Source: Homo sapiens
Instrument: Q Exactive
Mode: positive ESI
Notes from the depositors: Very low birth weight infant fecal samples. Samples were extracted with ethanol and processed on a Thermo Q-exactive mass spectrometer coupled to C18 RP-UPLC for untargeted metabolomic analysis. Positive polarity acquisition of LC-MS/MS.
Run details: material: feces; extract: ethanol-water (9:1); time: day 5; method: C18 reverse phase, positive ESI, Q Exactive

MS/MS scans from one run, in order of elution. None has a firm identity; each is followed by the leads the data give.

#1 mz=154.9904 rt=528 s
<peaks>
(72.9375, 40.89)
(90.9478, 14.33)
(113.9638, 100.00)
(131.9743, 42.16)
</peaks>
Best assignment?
Reads as inorganic or metal-containing ion.

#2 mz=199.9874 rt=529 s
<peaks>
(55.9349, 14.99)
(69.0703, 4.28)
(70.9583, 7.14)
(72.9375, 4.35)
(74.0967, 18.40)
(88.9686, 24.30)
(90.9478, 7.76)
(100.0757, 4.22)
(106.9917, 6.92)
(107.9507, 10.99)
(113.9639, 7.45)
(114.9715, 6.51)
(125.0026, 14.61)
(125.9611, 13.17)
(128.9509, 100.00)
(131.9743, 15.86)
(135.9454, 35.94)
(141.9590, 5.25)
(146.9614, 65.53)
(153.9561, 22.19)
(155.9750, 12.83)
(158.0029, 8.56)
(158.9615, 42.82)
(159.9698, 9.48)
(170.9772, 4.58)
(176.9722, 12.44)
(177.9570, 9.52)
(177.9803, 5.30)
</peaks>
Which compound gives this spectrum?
Reads as inorganic or metal-containing ion.

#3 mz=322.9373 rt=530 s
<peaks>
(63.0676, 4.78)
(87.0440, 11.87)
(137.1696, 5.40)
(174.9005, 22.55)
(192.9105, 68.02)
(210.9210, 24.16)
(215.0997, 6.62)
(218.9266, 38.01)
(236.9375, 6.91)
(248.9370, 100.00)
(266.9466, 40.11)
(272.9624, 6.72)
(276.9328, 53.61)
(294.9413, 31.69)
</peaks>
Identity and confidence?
Reads as inorganic or metal-containing ion.
